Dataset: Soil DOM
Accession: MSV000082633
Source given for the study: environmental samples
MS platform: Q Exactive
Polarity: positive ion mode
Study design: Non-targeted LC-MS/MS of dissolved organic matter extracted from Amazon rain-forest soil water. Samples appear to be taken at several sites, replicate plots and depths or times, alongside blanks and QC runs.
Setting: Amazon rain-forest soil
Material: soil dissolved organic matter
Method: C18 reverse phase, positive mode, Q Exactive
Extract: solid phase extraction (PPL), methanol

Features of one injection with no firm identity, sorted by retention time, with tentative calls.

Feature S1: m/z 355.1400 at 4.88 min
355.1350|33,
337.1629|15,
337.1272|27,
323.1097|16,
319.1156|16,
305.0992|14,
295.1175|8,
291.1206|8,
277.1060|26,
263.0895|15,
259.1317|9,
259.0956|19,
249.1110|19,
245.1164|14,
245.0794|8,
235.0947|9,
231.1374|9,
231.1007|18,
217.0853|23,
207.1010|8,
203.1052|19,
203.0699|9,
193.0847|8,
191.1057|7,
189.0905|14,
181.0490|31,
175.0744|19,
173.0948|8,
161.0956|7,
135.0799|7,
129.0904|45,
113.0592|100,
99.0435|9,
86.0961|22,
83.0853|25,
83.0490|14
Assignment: Small ions: 135.0799 C9H11O+, 129.0904 C7H13O2+, 113.0592 C6H9O2+, 99.0435 C5H7O2+, 86.0961 C5H12N+, 83.0853 C6H11+, 83.0490 C5H7O+. Often a marker: 86.0961 (leucine or isoleucine immonium); isomers are possible. Formula: undetermined. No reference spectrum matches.

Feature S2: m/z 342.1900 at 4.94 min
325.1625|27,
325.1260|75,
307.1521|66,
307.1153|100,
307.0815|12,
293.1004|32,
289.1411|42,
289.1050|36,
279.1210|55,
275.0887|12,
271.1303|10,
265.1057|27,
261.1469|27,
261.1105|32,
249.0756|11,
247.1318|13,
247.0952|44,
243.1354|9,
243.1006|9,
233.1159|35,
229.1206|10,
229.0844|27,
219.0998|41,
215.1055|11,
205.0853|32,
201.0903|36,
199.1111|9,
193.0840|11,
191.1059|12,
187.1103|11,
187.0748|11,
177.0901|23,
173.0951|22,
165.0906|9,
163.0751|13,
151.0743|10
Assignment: Reads as calcium adduct ion (CaC11H32N3O6+). Confidence 0.64.

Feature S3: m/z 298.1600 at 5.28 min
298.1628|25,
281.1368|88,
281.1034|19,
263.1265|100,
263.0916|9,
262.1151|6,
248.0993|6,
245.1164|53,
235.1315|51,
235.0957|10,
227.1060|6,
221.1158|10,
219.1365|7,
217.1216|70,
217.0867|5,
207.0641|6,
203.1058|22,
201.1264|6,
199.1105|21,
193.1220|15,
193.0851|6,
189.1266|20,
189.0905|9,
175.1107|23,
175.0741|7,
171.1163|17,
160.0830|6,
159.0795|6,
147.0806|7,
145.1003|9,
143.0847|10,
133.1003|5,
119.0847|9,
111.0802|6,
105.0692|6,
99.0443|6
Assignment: Small ions: 171.1163 C13H15+, 145.1003 C11H13+, 143.0847 C11H11+, 133.1003 C10H13+, 119.0847 C9H11+, 111.0802 C7H11O+, 105.0692 C8H9+. Formula: undetermined. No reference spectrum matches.

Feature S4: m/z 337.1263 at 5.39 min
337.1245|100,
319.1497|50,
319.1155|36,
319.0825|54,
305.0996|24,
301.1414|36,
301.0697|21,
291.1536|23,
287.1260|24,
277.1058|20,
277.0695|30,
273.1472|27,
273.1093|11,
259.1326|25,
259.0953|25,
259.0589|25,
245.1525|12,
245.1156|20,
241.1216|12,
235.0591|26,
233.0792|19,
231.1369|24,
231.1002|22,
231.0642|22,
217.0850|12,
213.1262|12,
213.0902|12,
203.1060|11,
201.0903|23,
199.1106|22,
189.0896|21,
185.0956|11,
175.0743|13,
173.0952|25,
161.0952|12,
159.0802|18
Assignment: Neutral losses: H2O to 319.1155, CH4O to 305.0996, C2H4O2 to 277.1058, C6H10O5 to 175.0743. Formula: undetermined. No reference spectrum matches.

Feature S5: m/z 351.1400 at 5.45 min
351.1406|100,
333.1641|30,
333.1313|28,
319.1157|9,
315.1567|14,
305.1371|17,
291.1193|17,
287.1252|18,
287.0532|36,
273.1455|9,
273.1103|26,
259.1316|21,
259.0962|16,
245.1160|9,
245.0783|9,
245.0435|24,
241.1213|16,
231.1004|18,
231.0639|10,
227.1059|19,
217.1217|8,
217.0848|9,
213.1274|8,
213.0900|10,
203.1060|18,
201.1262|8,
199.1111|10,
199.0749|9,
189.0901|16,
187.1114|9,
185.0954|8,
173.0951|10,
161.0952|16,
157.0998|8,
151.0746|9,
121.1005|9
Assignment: Neutral losses: C2H4O2 to 291.1193, CH2O2 + H2O to 287.1252. Small ions: 121.1005 C9H13+. Formula: undetermined. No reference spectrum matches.

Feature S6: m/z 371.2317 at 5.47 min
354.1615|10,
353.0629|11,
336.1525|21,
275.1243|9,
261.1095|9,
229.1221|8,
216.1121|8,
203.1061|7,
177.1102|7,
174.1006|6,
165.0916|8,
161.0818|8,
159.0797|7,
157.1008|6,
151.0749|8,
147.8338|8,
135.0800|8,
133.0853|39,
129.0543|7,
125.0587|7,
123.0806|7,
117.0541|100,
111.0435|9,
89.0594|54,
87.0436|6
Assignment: Small ions: 161.0818 C8H9N4+, 157.1008 C12H13+, 151.0749 C9H11O2+, 135.0800 C9H11O+, 133.0853 C6H13O3+, 129.0543 C6H9O3+, 117.0541 C5H9O3+, 111.0435 C6H7O2+, 89.0594 C4H9O2+, 87.0436 C4H7O2+. Often a marker: 133.0853 (polyethylene glycol unit), 89.0594 (polyethylene glycol unit); isomers are possible. Formula: undetermined. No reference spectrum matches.

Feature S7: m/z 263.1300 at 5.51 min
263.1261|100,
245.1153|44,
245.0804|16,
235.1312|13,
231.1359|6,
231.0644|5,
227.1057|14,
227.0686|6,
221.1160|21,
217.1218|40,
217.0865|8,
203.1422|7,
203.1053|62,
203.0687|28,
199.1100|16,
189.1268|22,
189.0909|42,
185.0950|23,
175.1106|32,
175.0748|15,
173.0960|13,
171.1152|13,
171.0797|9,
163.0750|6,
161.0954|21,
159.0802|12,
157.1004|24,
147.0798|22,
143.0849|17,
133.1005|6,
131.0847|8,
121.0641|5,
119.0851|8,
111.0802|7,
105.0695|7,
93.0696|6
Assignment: Small ions: 157.1004 C12H13+, 143.0849 C11H11+, 133.1005 C10H13+, 131.0847 C10H11+, 119.0851 C9H11+, 111.0802 C7H11O+, 105.0695 C8H9+, 93.0696 C7H9+. Formula: undetermined. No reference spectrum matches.

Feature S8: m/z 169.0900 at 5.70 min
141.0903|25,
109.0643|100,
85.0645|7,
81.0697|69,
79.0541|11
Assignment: Formula: undetermined. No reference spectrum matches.

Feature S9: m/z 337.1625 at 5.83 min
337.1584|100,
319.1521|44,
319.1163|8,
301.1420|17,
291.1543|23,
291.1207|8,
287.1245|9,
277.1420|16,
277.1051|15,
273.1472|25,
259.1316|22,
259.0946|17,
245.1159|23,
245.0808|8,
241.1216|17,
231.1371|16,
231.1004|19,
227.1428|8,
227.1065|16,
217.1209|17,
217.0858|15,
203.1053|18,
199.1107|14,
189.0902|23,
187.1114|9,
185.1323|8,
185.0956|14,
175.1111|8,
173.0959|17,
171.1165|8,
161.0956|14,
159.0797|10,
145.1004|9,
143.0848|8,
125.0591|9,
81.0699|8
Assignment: Neutral losses: H2O to 319.1521, 2 H2O to 301.1420, C2H4O2 to 277.1420, CH2O2 + H2O to 273.1472. Small ions: 171.1165 C13H15+, 145.1004 C11H13+, 143.0848 C11H11+, 125.0591 C7H9O2+, 81.0699 C6H9+. Formula: undetermined. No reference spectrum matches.

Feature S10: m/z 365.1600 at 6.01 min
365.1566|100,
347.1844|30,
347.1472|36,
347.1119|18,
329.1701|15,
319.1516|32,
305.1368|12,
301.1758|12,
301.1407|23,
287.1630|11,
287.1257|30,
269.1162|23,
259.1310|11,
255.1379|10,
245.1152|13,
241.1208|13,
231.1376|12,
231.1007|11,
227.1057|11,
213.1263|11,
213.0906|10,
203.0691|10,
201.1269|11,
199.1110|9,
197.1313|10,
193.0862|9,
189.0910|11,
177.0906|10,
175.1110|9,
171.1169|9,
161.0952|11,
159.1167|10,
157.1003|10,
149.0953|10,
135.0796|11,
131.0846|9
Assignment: Small ions: 159.1167 C12H15+, 157.1003 C12H13+, 149.0953 C10H13O+, 135.0796 C9H11O+, 131.0846 C10H11+. Formula: undetermined. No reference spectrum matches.

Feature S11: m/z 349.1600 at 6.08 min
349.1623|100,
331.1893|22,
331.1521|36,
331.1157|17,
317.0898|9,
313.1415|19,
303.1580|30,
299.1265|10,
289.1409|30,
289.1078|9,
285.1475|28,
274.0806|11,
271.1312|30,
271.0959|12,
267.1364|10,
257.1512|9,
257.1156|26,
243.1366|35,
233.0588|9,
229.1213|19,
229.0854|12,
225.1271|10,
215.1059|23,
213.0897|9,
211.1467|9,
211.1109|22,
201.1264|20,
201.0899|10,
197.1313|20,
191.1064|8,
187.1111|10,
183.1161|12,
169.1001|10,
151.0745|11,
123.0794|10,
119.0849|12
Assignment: Small ions: 169.1001 C13H13+, 119.0849 C9H11+. Formula: undetermined. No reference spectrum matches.

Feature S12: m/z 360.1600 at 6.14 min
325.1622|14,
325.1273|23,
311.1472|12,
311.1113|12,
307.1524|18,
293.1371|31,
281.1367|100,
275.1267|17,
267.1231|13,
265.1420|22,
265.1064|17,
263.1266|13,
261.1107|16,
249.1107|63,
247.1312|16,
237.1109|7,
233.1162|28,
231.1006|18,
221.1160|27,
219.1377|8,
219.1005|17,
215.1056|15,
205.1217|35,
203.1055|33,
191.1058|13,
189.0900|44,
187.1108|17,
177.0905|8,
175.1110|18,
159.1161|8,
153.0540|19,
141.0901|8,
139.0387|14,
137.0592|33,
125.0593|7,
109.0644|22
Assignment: Small ions: 159.1161 C12H15+, 153.0540 C8H9O3+, 141.0901 C8H13O2+, 139.0387 C7H7O3+, 137.0592 C8H9O2+, 125.0593 C7H9O2+, 109.0644 C7H9O+. Formula: undetermined. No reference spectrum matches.

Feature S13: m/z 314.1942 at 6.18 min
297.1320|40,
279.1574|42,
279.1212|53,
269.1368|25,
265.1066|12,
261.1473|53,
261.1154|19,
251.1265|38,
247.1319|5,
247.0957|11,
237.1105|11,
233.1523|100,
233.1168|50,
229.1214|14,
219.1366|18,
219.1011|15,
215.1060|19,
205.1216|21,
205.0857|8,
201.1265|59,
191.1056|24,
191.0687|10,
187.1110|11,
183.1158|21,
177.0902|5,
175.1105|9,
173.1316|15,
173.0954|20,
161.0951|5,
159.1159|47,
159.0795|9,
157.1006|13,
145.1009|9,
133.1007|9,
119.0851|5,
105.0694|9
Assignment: Best ion formula, uncertain: C16H28NO5+. Confidence 0.60.
Peak formulas, by exact mass: m/z 105.0694 C8H9+ | m/z 119.0851 C9H11+ | m/z 133.1007 C10H13+ | m/z 145.1009 C11H13+ | m/z 157.1006 C12H13+ | m/z 159.0795 C11H11O+ | m/z 159.1159 C12H15+ | m/z 161.0951 C11H13O+ | m/z 173.1316 C13H17+ | m/z 183.1158 C14H15+ | m/z 187.1110 C13H15O+ | m/z 201.1265 C14H17O+ | m/z 205.1216 C13H17O2+ | m/z 215.1060 C14H15O2+ loss of C2H13NO3 | m/z 219.1011 C13H15O3+ loss of C3H13NO2 | m/z 219.1366 C14H19O2+ loss of C2H9NO3 | m/z 229.1214 C15H17O2+ loss of CH11NO3 | m/z 233.1168 C14H17O3+ loss of C2H11NO2 | m/z 233.1523 C15H21O2+ loss of CH7NO3 | m/z 237.1105 C13H17O4+ loss of C3H11NO | m/z 247.1319 C15H19O3+ loss of CH9NO2 | m/z 251.1265 C14H19O4+ loss of C2H9NO | m/z 261.1473 C16H21O3+ loss of 2 H2O + NH3 | m/z 269.1368 C14H21O5+ loss of C2H7N | m/z 279.1574 C16H23O4+ loss of H2O + NH3

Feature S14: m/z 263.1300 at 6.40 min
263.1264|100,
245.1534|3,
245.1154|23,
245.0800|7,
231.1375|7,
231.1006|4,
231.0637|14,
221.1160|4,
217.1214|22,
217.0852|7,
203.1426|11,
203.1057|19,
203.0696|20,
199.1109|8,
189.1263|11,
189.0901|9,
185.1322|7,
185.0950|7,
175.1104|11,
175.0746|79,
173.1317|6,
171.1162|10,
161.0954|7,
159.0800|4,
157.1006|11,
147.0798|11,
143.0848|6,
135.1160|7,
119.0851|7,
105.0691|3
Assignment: Small ions: 173.1317 C13H17+, 171.1162 C13H15+, 157.1006 C12H13+, 143.0848 C11H11+, 135.1160 C10H15+, 119.0851 C9H11+. Formula: undetermined. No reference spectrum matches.

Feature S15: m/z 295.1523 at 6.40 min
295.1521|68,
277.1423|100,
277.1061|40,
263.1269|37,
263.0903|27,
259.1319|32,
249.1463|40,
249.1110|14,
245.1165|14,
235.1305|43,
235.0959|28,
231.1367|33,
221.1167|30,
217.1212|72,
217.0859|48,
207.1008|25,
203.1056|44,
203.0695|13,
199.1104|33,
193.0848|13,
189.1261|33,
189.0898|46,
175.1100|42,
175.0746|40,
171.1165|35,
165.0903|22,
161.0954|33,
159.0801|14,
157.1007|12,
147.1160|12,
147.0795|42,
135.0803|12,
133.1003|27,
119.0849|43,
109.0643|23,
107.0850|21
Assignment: C16H23O5+; most likely C16H22O5 as [M+H]+. No structure assigned. Confidence 0.87.
Peak formulas, by exact mass: m/z 107.0850 C8H11+ | m/z 109.0643 C7H9O+ | m/z 119.0849 C9H11+ | m/z 133.1003 C10H13+ | m/z 135.0803 C9H11O+ | m/z 147.0795 C10H11O+ | m/z 147.1160 C11H15+ | m/z 157.1007 C12H13+ | m/z 159.0801 C11H11O+ | m/z 161.0954 C11H13O+ | m/z 165.0903 C10H13O2+ | m/z 171.1165 C13H15+ | m/z 175.0746 C11H11O2+ | m/z 175.1100 C12H15O+ | m/z 189.0898 C12H13O2+ | m/z 189.1261 C13H17O+ | m/z 193.0848 C11H13O3+ | m/z 199.1104 C14H15O+ loss of C2H8O4 | m/z 203.1056 C13H15O2+ loss of C3H8O3 | m/z 207.1008 C12H15O3+ loss of C4H8O2 | m/z 217.0859 C13H13O3+ loss of C3H10O2 | m/z 217.1212 C14H17O2+ loss of C2H6O3 | m/z 221.1167 C13H17O3+ loss of C3H6O2 | m/z 231.1367 C15H19O2+ loss of CH2O2 + H2O | m/z 235.0959 C13H15O4+ loss of C3H8O | m/z 245.1165 C15H17O3+ loss of CH6O2 | m/z 249.1110 C14H17O4+ loss of C2H6O | m/z 259.1319 C16H19O3+ loss of 2 H2O | m/z 263.1269 C15H19O4+ loss of CH4O | m/z 277.1423 C16H21O4+ loss of H2O | m/z 295.1521 precursor
